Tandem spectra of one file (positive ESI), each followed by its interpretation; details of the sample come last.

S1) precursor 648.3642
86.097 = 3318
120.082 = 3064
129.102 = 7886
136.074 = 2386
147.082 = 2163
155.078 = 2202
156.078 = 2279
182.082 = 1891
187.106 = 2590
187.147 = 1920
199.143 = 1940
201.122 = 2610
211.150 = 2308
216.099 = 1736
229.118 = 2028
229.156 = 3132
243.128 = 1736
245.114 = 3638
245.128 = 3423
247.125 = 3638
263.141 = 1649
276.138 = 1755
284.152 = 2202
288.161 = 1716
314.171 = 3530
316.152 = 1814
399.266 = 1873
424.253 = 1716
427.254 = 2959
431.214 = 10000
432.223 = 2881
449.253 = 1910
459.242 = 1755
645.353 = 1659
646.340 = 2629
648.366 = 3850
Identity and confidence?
Small ions: 129.102 C6H13N2O+, 120.082 C8H10N+, 86.097 C5H12N+. Possible markers: 120.082 (phenylalanine immonium), 86.097 (leucine or isoleucine immonium). No confident formula. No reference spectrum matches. RT 3.9 min.

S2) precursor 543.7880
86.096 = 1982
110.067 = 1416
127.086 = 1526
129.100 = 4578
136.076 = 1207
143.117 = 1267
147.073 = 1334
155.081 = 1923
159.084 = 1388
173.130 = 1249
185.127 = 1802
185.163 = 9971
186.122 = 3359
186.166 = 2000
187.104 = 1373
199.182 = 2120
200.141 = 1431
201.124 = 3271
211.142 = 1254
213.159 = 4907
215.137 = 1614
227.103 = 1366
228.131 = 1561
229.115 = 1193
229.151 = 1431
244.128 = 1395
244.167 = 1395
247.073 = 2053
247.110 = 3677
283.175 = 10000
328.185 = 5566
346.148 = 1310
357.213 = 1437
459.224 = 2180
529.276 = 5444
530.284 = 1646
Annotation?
Small ions: 136.076 C8H10NO+, 86.096 C5H12N+. Possible markers: 86.096 (leucine or isoleucine immonium). No confident formula. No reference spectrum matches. RT 4.0 min.

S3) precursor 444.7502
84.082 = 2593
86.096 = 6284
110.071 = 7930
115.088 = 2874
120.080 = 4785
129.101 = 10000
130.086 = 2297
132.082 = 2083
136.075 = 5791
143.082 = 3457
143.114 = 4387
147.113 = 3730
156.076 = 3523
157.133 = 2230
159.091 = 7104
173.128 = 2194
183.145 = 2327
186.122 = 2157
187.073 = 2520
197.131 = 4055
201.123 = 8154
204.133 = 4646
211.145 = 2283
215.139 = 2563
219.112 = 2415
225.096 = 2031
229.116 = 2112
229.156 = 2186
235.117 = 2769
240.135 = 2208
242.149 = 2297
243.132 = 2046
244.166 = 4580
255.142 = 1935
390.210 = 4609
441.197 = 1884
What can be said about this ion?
Small ions: 159.091 C10H11N2+, 120.080 C8H10N+, 86.096 C5H12N+, 84.082 C5H10N+. Possible markers: 159.091 (tryptophan immonium), 120.080 (phenylalanine immonium), 86.096 (leucine or isoleucine immonium). No confident formula. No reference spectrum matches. RT 4.0 min.

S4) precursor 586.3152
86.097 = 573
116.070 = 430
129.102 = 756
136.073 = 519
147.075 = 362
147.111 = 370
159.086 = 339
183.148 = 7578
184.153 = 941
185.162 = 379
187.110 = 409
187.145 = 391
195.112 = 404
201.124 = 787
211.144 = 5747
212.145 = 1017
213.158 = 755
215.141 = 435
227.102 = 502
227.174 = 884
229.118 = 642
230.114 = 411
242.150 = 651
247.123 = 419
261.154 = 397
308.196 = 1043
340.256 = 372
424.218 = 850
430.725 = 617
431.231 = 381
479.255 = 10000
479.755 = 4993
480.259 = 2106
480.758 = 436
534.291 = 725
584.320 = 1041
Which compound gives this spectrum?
Tentative composition C31H44N3O8+. A better scan would help confirm this. Confidence 0.66. RT 3.9 min.
Peak assignments: 479.255 = C28H35N2O5+; 308.196 = C16H26N3O3+; 247.123 = C17H15N2+; 230.114 = C9H16N3O4+; 229.118 = C10H17N2O4+; 227.174 = C12H23N2O2+; 227.102 = C10H15N2O4+; 213.158 = C11H21N2O2+; 211.144 = C11H19N2O2+; 201.124 = C9H17N2O3+; 195.112 = C10H15N2O2+; 183.148 = C10H19N2O+; 129.102 = C6H13N2O+; 116.070 = C5H10NO2+

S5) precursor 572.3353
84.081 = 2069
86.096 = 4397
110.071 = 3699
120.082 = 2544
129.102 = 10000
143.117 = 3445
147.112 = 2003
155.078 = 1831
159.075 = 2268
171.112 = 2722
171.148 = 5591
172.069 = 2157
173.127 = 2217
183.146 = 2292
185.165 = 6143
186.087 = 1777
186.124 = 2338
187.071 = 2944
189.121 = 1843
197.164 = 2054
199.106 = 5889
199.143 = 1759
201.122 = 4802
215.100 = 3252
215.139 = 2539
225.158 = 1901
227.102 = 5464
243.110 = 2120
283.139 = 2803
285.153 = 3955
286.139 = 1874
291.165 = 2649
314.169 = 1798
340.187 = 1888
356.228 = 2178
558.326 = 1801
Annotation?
Small ions: 86.096 C5H12N+, 84.081 C5H10N+. Possible markers: 86.096 (leucine or isoleucine immonium), 84.081 (lysine or pipecolate immonium). No confident formula. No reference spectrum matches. RT 3.9 min.

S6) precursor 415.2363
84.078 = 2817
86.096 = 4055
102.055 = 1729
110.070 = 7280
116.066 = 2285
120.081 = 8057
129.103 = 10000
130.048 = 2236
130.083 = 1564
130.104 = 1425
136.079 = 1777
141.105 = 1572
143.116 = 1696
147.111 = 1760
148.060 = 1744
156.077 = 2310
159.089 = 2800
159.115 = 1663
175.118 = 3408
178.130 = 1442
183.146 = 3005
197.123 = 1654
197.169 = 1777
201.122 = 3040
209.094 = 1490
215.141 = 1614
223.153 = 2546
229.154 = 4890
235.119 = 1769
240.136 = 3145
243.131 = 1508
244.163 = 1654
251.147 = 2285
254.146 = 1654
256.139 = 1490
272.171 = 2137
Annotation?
Small ions: 147.111 C6H15N2O2+, 120.081 C8H10N+, 102.055 C4H8NO2+, 86.096 C5H12N+. Possible markers: 120.081 (phenylalanine immonium), 86.096 (leucine or isoleucine immonium). No confident formula. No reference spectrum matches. RT 4.0 min.

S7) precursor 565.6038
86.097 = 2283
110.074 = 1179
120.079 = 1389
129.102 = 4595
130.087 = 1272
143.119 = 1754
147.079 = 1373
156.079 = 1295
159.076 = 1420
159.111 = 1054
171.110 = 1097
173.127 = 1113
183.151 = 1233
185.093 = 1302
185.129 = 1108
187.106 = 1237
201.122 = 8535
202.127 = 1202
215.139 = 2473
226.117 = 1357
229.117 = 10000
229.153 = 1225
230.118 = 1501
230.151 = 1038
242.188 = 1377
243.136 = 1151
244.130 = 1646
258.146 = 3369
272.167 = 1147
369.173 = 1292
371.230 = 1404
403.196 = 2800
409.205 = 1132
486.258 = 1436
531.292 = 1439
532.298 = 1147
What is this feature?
Small ions: 130.087 C6H12NO2+, 86.097 C5H12N+. Possible markers: 86.097 (leucine or isoleucine immonium). No confident formula. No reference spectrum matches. RT 3.9 min.

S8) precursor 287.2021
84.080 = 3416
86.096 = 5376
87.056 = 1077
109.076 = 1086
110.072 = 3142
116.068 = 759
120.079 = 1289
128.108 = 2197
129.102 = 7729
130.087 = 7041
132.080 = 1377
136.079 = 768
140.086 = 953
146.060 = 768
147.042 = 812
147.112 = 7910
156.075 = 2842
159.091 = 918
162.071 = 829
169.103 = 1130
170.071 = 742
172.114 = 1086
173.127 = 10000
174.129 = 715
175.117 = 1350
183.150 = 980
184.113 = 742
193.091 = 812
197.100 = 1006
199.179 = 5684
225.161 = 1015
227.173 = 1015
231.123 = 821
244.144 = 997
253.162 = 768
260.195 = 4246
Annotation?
Small ions: 87.056 C3H7N2O+, 86.096 C5H12N+, 84.080 C5H10N+. Possible markers: 86.096 (leucine or isoleucine immonium), 84.080 (lysine or pipecolate immonium). No confident formula. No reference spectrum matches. RT 3.9 min.

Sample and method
Organism: Mus musculus
MS platform: maXis
Method: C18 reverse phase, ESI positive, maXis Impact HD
Health: healthy
Material: duodenum
Extract: methanol-water (7:3)
Background: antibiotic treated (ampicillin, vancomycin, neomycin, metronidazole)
Treatment: vehicle gavage
Data set: Antibiotic Mice All Tissue
